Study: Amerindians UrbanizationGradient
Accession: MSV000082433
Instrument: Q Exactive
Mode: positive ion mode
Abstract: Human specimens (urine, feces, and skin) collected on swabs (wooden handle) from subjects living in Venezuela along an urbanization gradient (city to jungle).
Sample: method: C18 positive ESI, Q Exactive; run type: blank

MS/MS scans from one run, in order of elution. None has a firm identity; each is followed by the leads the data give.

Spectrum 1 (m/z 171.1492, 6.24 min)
{"peaks": [[55.0548,6.59,"C4H7+ (loss of C5H12N2O)"],[59.0609,2.20],[72.0448,55.71,"C3H6NO+ (loss of C6H13N)"],[83.0859,10.05,"C6H11+ (loss of C3H8N2O)"],[89.0711,82.03,"C3H9N2O+ (loss of C6H10)"],[97.1012,1.42],[109.1016,1.27],[125.0958,1.34],[154.1331,1.79],[171.1494,100.00,"precursor"]]}
-> C9H19N2O+; most likely C9H18N2O as [M+H]+. No structure assigned. (p = 0.90).
Candidates for C9H18N2O [M+H]+, with the chance of each: 3-Cyclohexyl-1,1-dimethylurea, CN(C)C(=O)NC1CCCCC1: 0.28 | other: 0.72

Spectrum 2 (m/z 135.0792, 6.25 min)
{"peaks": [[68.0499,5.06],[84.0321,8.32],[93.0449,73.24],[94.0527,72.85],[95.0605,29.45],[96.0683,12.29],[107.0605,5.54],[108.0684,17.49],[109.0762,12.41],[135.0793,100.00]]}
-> Precursor loses HCN to 108.0684. Low-mass fragments fit 107.0605 C6H7N2+, 95.0605 C5H7N2+, 93.0449 C5H5N2+, 68.0499 C4H6N+.

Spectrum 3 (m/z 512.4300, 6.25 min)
{"peaks": [[85.0650,32.74,"C5H9O+"],[99.0442,100.00,"C5H7O2+"],[101.0599,40.89,"C5H9O2+"],[113.0598,34.23,"C6H9O2+"],[129.0548,16.14,"C6H9O3+"],[133.1013,51.90],[147.1169,18.59,"C11H15+"],[175.1120,56.64,"C12H15O+"],[193.1225,72.02,"C12H17O2+"],[211.1331,76.90,"C12H19O3+"]]}
-> C30H58NO5+; most likely C30H54O5 as [M+NH4]+. No structure assigned. (p = 0.78)

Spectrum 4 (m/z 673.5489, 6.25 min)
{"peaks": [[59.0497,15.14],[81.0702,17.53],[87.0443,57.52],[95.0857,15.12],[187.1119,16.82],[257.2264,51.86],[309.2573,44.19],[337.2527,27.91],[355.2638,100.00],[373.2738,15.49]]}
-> Low-mass fragments fit 95.0857 C7H11+, 87.0443 C4H7O2+, 81.0702 C6H9+, 59.0497 C3H7O+.

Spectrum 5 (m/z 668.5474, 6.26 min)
{"peaks": [[59.0497,99.07,"C3H7O+"],[67.0547,44.17,"C5H7+"],[69.0704,37.40,"C5H9+"],[81.0701,87.60,"C6H9+"],[93.0701,34.52,"C7H9+"],[95.0857,100.00,"C7H11+"],[107.0859,35.84,"C8H11+"],[109.1011,56.84,"C8H13+"],[121.1017,52.88],[135.1168,33.67,"C10H15+"]]}
-> Ion formula probably C39H74NO7+. This scan alone may not settle the call. (p = 0.73)

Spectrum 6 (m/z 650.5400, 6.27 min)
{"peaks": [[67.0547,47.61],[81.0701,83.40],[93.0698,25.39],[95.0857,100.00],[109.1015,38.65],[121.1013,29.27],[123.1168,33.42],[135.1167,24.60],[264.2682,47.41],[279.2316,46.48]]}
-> Low-mass fragments fit 135.1167 C10H15+, 123.1168 C9H15+, 109.1015 C8H13+, 95.0857 C7H11+, 93.0698 C7H9+, 81.0701 C6H9+, 67.0547 C5H7+.

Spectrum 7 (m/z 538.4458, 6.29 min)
{"peaks": [[95.0857,20.58,"C7H11+"],[99.0441,31.49,"C5H7O2+"],[133.1014,19.64],[175.1118,17.96,"C12H15O+"],[193.1226,25.44,"C12H17O2+"],[211.1329,26.76,"C12H19O3+"],[281.2947,28.10],[282.2788,100.00,"C18H36NO+"],[282.3144,20.19,"C19H40N+"],[283.2835,27.51]]}
-> Ion formula probably C32H60NO5+. This scan alone may not settle the call. (p = 0.84)

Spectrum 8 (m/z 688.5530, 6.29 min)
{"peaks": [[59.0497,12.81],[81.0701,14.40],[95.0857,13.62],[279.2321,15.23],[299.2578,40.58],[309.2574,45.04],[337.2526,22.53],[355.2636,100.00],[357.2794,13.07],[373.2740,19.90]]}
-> Low-mass fragments fit 95.0857 C7H11+, 81.0701 C6H9+, 59.0497 C3H7O+. Formula candidates: C42H74NO6+ 0.37.

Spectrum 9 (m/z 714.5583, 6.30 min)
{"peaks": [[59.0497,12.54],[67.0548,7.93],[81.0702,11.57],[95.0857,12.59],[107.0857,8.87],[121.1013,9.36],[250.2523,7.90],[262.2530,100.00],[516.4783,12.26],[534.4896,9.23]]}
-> Low-mass fragments fit 107.0857 C8H11+, 95.0857 C7H11+, 81.0702 C6H9+, 67.0548 C5H7+, 59.0497 C3H7O+. Formula candidates: C44H77NO4P+ 0.12.

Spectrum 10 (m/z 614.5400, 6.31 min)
{"peaks": [[69.0703,22.68,"C5H9+"],[81.0702,26.49,"C6H9+"],[83.0857,31.62,"C6H11+"],[87.0442,100.00,"C4H7O2+"],[95.0856,26.64,"C7H11+"],[97.1013,31.88,"C7H13+"],[245.2263,21.61,"C18H29+"],[263.2366,24.22,"C18H31O+"],[281.2482,21.25,"C18H33O2+"],[299.2577,21.42,"C18H35O3+"]]}
-> Tentatively the lipid FA 36:2;O4 (C36H68O6, [M+NH4]+). (p = 0.59)

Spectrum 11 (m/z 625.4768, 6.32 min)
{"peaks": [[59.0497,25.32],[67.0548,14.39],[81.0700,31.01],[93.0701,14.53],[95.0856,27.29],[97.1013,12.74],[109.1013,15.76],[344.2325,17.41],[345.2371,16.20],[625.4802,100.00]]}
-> Low-mass fragments fit 109.1013 C8H13+, 97.1013 C7H13+, 95.0856 C7H11+, 93.0701 C7H9+, 81.0700 C6H9+, 67.0548 C5H7+, 59.0497 C3H7O+. Formula candidates: C35H65N2O7+ 0.15.

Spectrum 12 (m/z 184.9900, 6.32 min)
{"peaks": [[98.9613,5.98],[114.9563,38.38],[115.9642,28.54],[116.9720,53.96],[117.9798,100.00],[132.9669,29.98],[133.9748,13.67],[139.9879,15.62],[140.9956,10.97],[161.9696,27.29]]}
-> Likely inorganic or metal-containing ion. (p = 0.80)

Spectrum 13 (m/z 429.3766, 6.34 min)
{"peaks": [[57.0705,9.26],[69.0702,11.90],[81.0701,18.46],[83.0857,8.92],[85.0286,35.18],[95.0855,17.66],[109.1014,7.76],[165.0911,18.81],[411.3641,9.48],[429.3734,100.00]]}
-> Low-mass fragments fit 109.1014 C8H13+, 95.0855 C7H11+, 85.0286 C4H5O2+, 83.0857 C6H11+, 81.0701 C6H9+, 69.0702 C5H9+, 57.0705 C4H9+.

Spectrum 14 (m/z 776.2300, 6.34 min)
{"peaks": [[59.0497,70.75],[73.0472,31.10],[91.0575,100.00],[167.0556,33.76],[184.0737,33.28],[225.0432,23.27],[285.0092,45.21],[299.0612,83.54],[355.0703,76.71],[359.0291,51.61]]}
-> Likely siloxane background ion. (p = 0.95)

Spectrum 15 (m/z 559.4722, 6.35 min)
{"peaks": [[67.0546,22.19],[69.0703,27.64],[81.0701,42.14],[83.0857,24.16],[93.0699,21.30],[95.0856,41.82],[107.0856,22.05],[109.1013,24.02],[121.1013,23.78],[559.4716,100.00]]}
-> Formula candidates: C36H63O4+ 0.80. If right, neutral C36H62O4, [M+H]+. If C36H63O4+: fragments: 109.1013 C8H13+, 107.0856 C8H11+, 95.0856 C7H11+, 93.0699 C7H9+, 83.0857 C6H11+, 81.0701 C6H9+, 69.0703 C5H9+, 67.0546 C5H7+.

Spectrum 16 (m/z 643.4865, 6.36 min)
{"peaks": [[57.0340,32.59,"C3H5O+"],[59.0496,79.00,"C3H7O+"],[67.0546,14.34,"C5H7+"],[73.0287,22.79,"C3H5O2+"],[81.0702,21.20,"C6H9+"],[89.0599,16.93],[95.0856,19.58,"C7H11+"],[117.0911,18.16,"C6H13O2+"],[365.2664,11.92,"C20H38NaO4+"],[643.4904,100.00,"precursor"]]}
-> Ion formula probably C38H68NaO6+. This ion alone may not settle the call. (p = 0.53)

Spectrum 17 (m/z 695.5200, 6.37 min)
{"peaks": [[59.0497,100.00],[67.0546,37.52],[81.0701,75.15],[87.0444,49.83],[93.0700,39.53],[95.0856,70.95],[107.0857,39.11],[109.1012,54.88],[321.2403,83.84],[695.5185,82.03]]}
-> Low-mass fragments fit 109.1012 C8H13+, 107.0857 C8H11+, 95.0856 C7H11+, 93.0700 C7H9+, 87.0444 C4H7O2+, 81.0701 C6H9+, 67.0546 C5H7+, 59.0497 C3H7O+. Formula candidates: C39H71N2O8+ 0.12.

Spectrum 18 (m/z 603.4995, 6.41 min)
{"peaks": [[67.0546,59.77,"C5H7+"],[81.0701,100.00,"C6H9+"],[83.0858,28.74,"C6H11+"],[93.0700,32.84,"C7H9+"],[95.0856,97.07,"C7H11+"],[97.1014,27.98,"C7H13+"],[107.0856,31.10,"C8H11+"],[109.1012,52.78,"C8H13+"],[121.1013,34.35],[279.2318,30.57,"C18H31O2+"]]}
-> Ion formula probably C38H67O5+. (p = 0.78)

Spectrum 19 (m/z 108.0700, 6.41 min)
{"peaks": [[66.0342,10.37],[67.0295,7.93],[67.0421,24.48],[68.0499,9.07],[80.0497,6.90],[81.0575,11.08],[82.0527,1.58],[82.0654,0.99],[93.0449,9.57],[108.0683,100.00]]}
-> Low-mass fragments fit 93.0449 C5H5N2+, 80.0497 C5H6N+, 68.0499 C4H6N+, 67.0295 C3H3N2+, 66.0342 C4H4N+.

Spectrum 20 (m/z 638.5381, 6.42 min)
{"peaks": [[59.0497,53.76,"C3H7O+"],[67.0546,61.77,"C5H7+"],[81.0702,100.00,"C6H9+"],[93.0701,38.89,"C7H9+"],[95.0856,99.95,"C7H11+"],[107.0857,37.72,"C8H11+"],[109.1013,50.88,"C8H13+"],[121.1012,51.61],[135.1169,39.50,"C10H15+"],[279.2311,38.87,"C18H31O2+"]]}
-> C38H72NO6+; most likely C38H68O6 as [M+NH4]+. No structure assigned. (p = 0.77)

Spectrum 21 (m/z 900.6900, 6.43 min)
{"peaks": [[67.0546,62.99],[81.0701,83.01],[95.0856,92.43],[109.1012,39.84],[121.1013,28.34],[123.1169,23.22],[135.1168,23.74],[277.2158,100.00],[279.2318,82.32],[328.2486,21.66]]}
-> Low-mass fragments fit 135.1168 C10H15+, 123.1169 C9H15+, 109.1012 C8H13+, 95.0856 C7H11+, 81.0701 C6H9+, 67.0546 C5H7+.

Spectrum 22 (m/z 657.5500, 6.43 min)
{"peaks": [[59.0497,10.70,"C3H7O+"],[81.0701,13.87,"C6H9+"],[95.0856,18.09,"C7H11+"],[109.1011,14.06,"C8H13+"],[121.1012,12.35],[135.1168,13.39,"C10H15+"],[147.1171,10.75,"C11H15+"],[149.1322,12.11,"C11H17+"],[265.2520,9.47,"C18H33O+"],[357.2793,100.00,"C24H37O2+"]]}
-> Ion formula probably C42H73O5+. This ion alone may not settle the call. (p = 0.60)

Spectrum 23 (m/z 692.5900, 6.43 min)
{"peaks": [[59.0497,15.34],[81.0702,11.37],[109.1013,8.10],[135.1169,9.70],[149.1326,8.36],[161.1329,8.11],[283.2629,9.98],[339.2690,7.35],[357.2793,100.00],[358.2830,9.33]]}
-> Low-mass fragments fit 161.1329 C12H17+, 149.1326 C11H17+, 135.1169 C10H15+, 109.1013 C8H13+, 81.0702 C6H9+, 59.0497 C3H7O+.

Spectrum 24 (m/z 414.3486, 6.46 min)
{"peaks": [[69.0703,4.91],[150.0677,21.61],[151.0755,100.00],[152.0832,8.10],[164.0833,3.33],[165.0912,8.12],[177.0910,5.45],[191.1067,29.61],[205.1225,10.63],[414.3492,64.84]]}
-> Formula candidates: C24H49NO2P+ 0.16.

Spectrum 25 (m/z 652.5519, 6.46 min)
{"peaks": [[67.0546,54.83,"C5H7+"],[81.0701,91.94,"C6H9+"],[83.0856,30.49,"C6H11+"],[95.0856,100.00,"C7H11+"],[109.1013,58.45,"C8H13+"],[121.1013,38.43],[123.1170,34.38,"C9H15+"],[135.1172,35.08,"C10H15+"],[361.2375,32.67],[525.4662,94.97,"C36H61O2+ (loss of C3H13NO4)"]]}
-> Ion formula probably C39H74NO6+. The call may need more than this one scan. (p = 0.67)

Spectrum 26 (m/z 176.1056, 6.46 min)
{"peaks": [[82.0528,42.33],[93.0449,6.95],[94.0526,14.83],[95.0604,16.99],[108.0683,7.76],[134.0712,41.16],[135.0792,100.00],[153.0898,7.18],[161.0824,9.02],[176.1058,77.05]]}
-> No annotation.

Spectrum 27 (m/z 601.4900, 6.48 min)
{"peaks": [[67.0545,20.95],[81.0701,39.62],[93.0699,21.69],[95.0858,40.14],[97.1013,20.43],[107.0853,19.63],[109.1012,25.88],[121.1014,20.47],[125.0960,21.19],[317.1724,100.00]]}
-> Low-mass fragments fit 109.1012 C8H13+, 107.0853 C8H11+, 97.1013 C7H13+, 95.0858 C7H11+, 93.0699 C7H9+, 81.0701 C6H9+, 67.0545 C5H7+.

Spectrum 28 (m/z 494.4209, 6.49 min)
{"peaks": [[55.0548,18.23,"C4H7+"],[93.0700,18.18,"C7H9+"],[99.0442,100.00,"C5H7O2+"],[105.0700,30.05,"C8H9+"],[119.0856,20.28,"C9H11+"],[133.1012,76.86],[147.1169,27.17,"C11H15+"],[157.1014,23.28,"C12H13+"],[175.1119,54.69,"C12H15O+"],[193.1224,61.52,"C12H17O2+"]]}
-> C30H56NO4+; most likely C30H52O4 as [M+NH4]+. No structure assigned. (p = 0.81)

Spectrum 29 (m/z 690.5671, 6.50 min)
{"peaks": [[81.0701,16.65,"C6H9+"],[83.0857,13.89,"C6H11+"],[95.0856,14.69,"C7H11+"],[97.1012,12.76,"C7H13+"],[109.1013,12.79,"C8H13+"],[141.1274,12.25,"C9H17O+"],[161.1327,11.70,"C12H17+"],[263.2367,12.90,"C18H31O+"],[299.2576,100.00,"C18H35O3+"],[357.2792,75.98,"C24H37O2+"]]}
-> C42H76NO6+; most likely C42H72O6 as [M+NH4]+. No structure assigned. (p = 0.75)

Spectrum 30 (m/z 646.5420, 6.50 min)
{"peaks": [[67.0546,55.13,"C5H7+"],[81.0701,100.00,"C6H9+"],[83.0855,40.58,"C6H11+"],[95.0856,93.80,"C7H11+"],[106.0501,41.41],[107.0853,41.26,"C8H11+"],[109.1013,51.51,"C8H13+"],[121.1010,42.48],[135.1170,41.43,"C10H15+"],[145.0607,51.17]]}
-> Ion formula probably C40H72NO5+. This scan alone may not settle the call. (p = 0.61)
